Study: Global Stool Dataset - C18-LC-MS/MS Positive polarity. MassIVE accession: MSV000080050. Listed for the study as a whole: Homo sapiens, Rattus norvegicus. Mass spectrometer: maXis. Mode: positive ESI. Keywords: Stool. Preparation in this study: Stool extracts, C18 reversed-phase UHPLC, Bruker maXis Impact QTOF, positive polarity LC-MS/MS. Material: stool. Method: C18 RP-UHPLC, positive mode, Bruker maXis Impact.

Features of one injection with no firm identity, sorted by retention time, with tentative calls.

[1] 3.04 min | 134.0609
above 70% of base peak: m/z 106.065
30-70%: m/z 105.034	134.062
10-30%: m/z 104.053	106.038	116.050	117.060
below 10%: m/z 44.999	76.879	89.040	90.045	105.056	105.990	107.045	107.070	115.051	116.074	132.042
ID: Precursor loses H2O to 116.050, CO to 106.065. Tentative formulas, best first: C8H8NO+ (score 0.93, explains 48%). Assuming C8H8NO+: assigned ions: 116.050 C8H6N+, 106.065 C7H8N+, 105.034 C7H5O+. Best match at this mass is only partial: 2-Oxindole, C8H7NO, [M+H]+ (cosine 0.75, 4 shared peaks).

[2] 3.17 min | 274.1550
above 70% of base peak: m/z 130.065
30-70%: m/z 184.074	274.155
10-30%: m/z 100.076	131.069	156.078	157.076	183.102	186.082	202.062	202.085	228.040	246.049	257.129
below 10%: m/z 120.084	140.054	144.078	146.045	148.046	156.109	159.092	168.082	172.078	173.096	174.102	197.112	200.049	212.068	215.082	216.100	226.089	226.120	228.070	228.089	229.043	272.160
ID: Precursor loses NH3 to 257.129. Tentative formulas, best first: C15H20N3O2+ (score 0.90, explains 57%). Top candidate: [M+H]+ of C15H19N3O2. Assuming C15H20N3O2+: fragments: 257.129 C15H17N2O2+, 216.100 C13H14NO2+, 215.082 C12H11N2O2+, 202.085 C12H12NO2+, 184.074 C12H10NO+, 174.102 C10H12N3+, 173.096 C12H13O+, 159.092 C10H11N2+, 157.076 C10H9N2+, 130.065 C9H8N+, 100.076 C5H10NO+.

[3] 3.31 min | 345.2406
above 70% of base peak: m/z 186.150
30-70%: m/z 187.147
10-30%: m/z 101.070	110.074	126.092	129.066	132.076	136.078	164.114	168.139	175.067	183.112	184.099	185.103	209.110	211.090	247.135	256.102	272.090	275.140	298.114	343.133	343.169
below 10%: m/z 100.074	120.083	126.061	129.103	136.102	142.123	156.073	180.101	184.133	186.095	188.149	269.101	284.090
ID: Ion formula probably C17H33N2O5+. This scan alone may not settle the call.

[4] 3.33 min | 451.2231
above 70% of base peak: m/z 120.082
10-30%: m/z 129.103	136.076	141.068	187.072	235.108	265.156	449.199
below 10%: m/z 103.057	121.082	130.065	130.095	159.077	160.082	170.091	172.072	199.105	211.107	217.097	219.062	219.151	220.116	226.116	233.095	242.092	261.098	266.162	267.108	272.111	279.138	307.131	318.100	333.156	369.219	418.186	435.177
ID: Fragments with one fitting formula: 130.065 C9H8N+, 120.082 C8H10N+. Possible markers: 120.082 (phenylalanine immonium).

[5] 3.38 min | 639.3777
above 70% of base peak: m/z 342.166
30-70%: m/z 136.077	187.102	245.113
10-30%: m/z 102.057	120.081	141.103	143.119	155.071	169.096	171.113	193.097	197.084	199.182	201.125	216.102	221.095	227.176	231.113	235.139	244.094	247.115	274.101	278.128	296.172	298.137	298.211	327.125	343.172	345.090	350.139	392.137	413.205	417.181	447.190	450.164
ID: Fragments with one fitting formula: 141.103 C7H13N2O+, 120.081 C8H10N+. Possible markers: 120.081 (phenylalanine immonium).

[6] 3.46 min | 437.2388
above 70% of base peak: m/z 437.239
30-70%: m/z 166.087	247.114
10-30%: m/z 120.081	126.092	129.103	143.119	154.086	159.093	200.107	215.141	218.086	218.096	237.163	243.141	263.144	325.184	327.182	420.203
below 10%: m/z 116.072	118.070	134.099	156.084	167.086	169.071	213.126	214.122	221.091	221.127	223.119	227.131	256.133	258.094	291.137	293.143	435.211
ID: Fragments with one fitting formula: 143.119 C7H15N2O+, 129.103 C6H13N2O+, 120.081 C8H10N+. Possible markers: 120.081 (phenylalanine immonium).

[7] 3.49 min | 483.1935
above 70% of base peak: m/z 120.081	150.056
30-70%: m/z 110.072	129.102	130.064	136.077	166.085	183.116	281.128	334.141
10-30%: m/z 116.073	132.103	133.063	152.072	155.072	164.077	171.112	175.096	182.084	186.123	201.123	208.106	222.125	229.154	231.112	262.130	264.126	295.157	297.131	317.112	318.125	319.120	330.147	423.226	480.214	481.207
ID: Fragments with one fitting formula: 120.081 C8H10N+. Possible markers: 120.081 (phenylalanine immonium).

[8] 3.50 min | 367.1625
above 70% of base peak: m/z 120.081 [C8H10N+]	155.072
30-70%: m/z 99.045	110.072	111.046	124.111 [C8H14N+]	129.103 [C6H13N2O+]	134.064	136.077	139.081	156.075	173.127 [C8H17N2O2+ (C8H11KO3 lost)]	177.104 [C10H18K+ (C6H10N2O5 lost)]	180.103 [C10H14NO2+ (C6H14KNO3 lost)]	183.118 [C14H15+ (C2H13KN2O5 lost)]	197.133 [C15H17+ (CH11KN2O5 lost)]	201.123 [C9H17N2O3+ (C7H11KO2 lost)]	225.171	231.101 [C14H15O3+ (C2H13KN2O2 lost)]	244.133 [C15H18NO2+ (CH10KNO3 lost)]	276.096	331.151	365.113	365.166	365.214
10-30%: m/z 116.069	127.077	141.053 [C7H9O3+]	189.051	195.087	205.104	213.107	246.121	251.146	322.109	349.156
ID: Ion formula probably C16H28KN2O5+. Another ion of the same compound would help confirm this.
